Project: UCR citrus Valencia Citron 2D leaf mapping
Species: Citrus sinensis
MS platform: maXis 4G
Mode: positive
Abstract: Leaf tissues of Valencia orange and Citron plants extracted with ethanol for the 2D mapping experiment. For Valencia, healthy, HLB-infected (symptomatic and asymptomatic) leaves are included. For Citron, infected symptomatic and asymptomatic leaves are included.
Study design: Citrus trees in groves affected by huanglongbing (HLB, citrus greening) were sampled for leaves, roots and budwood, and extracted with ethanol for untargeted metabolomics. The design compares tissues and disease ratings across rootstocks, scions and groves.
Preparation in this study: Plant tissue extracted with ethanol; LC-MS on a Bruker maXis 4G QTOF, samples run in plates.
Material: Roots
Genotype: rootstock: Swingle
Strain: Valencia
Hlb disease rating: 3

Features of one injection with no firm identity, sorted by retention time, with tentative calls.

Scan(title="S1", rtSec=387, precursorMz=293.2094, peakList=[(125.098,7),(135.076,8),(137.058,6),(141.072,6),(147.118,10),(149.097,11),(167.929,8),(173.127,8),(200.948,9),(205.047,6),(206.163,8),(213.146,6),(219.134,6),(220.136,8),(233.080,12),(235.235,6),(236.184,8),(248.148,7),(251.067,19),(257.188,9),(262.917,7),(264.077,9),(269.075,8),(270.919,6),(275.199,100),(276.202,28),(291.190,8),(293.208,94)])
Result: Best ion formula, uncertain: C18H29O3+.
Peaks: 293.208 precursor | 275.199 C18H27O2+ | 257.188 C18H25O+ | 213.146 C12H21O3+ | 137.058 C8H9O2+

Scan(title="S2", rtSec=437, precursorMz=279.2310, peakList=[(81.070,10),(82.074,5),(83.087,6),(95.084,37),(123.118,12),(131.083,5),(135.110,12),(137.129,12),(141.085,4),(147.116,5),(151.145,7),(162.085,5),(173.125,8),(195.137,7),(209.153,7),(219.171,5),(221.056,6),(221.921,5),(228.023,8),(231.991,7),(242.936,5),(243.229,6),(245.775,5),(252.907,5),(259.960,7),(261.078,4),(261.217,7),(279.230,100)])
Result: Composition C18H31O2+; not identified further.

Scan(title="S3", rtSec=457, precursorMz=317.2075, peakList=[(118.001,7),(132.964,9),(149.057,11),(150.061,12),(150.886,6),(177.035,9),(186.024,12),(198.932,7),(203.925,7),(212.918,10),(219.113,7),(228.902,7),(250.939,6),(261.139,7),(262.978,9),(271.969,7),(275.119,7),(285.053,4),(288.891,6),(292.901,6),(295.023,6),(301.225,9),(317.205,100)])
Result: Composition C18H30NaO3+; not identified further. This ion alone may not settle the call.

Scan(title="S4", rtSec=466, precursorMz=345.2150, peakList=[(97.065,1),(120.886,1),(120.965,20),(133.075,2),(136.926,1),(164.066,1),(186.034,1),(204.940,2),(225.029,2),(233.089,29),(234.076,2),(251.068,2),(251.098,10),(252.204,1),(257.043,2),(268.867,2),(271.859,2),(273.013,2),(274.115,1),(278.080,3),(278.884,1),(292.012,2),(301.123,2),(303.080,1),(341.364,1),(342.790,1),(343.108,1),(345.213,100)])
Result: [M+Na]+ of C16H35O4P, probably Bis(2-ethylhexyl) phosphate, CCCCC(CC)COP(=O)(O)OCC(CC)CCCC.

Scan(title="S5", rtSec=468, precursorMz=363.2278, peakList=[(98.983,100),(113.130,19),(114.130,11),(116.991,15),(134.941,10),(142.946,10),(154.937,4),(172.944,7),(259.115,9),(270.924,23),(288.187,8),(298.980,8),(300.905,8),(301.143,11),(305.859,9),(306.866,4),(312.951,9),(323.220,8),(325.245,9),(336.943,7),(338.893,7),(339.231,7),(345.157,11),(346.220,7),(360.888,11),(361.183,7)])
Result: Best ion formula, uncertain: C16H37NaO5P+. This ion alone may not settle the call.

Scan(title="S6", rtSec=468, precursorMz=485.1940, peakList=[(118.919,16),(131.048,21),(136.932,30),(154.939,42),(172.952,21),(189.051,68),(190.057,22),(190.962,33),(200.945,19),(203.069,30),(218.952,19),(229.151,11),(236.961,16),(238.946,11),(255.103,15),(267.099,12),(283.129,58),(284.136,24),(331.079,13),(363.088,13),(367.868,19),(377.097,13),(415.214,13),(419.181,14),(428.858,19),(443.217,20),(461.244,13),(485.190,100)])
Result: Composition C30H29O6+; not identified further. This scan alone may not settle the call. Some main peaks are unassigned, so the spectrum may be mixed.

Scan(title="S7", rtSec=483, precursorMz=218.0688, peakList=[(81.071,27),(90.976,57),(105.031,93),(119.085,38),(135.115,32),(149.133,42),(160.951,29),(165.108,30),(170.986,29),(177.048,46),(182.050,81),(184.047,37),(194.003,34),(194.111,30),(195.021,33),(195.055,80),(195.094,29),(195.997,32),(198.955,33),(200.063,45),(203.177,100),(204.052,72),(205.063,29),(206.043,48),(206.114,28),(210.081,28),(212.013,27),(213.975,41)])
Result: No formula scored well. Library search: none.

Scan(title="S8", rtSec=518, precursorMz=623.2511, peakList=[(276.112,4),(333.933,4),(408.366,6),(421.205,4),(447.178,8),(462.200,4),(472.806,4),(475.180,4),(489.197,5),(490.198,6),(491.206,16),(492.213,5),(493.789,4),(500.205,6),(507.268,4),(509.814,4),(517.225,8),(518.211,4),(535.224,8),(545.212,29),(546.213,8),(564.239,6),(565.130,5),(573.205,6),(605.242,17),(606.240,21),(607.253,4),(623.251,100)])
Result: Best ion formula, uncertain: C35H35N4O7+.
Peaks: 623.251 precursor | 573.205 C34H29N4O5+ | 545.212 C33H29N4O4+ | 535.224 C33H31N2O5+ | 518.211 C30H32NO7+ | 517.225 C32H29N4O3+ | 507.268 C32H35N4O2+ | 500.205 C30H30NO6+ | 491.206 C30H27N4O3+ | 489.197 C28H29N2O6+ | 276.112 C17H14N3O+

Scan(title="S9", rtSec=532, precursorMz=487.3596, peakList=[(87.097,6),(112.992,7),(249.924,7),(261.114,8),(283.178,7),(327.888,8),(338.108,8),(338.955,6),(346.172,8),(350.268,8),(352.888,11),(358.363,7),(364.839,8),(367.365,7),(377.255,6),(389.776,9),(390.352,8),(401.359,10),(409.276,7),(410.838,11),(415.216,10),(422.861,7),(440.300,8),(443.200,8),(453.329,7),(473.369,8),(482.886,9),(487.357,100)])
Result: Best ion formula, uncertain: C25H52NaO7+. This ion alone may not settle the call.

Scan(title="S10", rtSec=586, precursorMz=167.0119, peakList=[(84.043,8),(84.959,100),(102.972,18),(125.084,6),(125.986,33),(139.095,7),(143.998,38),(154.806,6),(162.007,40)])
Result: Likely inorganic or metal-containing ion.

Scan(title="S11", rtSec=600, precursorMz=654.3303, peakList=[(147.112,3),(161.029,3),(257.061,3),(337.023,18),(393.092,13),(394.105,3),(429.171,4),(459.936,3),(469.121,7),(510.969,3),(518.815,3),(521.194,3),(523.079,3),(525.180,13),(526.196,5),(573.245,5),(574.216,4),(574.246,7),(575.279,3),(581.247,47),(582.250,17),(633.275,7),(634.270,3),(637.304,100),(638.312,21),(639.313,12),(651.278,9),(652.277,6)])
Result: Best ion formula, uncertain: C23H49N7NaO13+. This ion alone may not settle the call.

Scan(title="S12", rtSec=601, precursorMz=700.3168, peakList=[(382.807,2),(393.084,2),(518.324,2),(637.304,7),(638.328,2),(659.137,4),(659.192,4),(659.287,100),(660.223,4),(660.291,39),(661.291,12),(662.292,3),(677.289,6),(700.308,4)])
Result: Candidate ion formulas, none certain: C33H50NO15+ (score 0.17, explains 62%). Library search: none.

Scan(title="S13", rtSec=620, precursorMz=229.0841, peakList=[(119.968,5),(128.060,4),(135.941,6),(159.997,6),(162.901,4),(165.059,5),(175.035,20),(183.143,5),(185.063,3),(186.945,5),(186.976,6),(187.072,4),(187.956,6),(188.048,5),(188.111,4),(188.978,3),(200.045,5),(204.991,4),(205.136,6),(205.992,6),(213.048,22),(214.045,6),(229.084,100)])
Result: Composition C14H13O3+; not identified further. This scan alone may not settle the call.

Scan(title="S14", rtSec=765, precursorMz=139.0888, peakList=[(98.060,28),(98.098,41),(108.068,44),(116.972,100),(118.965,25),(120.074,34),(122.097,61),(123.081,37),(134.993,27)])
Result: No formula scored well. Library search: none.

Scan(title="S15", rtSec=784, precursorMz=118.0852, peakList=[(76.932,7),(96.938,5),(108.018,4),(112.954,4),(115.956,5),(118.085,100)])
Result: Composition C5H12NO2+; not identified further. This scan alone may not settle the call.
